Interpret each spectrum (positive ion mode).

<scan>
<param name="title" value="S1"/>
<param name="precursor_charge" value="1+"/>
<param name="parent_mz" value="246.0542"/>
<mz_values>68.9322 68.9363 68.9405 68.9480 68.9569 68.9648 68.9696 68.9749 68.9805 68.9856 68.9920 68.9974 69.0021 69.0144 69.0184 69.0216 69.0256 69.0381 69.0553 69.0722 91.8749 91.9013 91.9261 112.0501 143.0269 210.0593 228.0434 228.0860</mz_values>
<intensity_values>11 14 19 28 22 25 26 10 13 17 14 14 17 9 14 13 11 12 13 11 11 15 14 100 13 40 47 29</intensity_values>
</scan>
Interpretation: Precursor loses H2O to 228.0434. tR 1.3 min.

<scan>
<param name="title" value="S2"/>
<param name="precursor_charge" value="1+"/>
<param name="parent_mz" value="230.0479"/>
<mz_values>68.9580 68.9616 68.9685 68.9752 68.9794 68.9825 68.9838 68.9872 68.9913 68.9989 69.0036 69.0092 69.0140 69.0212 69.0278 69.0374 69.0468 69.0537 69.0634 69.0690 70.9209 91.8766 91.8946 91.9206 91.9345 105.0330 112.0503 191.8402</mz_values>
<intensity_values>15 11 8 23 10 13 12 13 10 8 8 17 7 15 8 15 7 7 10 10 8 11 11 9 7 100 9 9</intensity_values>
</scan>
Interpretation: Ion formula probably C9H12NO4S+. Some main peaks are unassigned, so the spectrum may be mixed. tR 4.0 min.

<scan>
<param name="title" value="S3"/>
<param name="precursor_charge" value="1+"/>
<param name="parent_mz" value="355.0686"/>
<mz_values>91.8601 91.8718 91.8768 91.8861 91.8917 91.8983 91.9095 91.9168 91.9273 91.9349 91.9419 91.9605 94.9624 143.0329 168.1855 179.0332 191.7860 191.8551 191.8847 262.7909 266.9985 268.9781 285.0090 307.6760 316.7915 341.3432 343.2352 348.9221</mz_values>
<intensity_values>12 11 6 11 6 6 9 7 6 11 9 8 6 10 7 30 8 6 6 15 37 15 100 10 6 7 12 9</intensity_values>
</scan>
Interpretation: Likely inorganic or metal-containing ion. Confidence 0.65. tR 4.0 min.

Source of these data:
Species: Homo sapiens
Mass spectrometer: LTQ Orbitrap
Study design: Postprandial urine metabolomics in a randomized, single-blinded, two-arm trial of bilberry (Vaccinium myrtillus) and blueberry (Vaccinium corymbosum) supplements. Urine was collected at baseline and several times after intake to follow metabolite kinetics. The data were used to test feature-based molecular networking with nutrition-specific spectral libraries.
Sample: time: 240 min; material: urine; method: positive ionization, DDA, LTQ Orbitrap; treatment: blueberry (Vaccinium corymbosum) supplement
Title: FBMN Bilberry Blueberry Intervention Human Trial Urine
MassIVE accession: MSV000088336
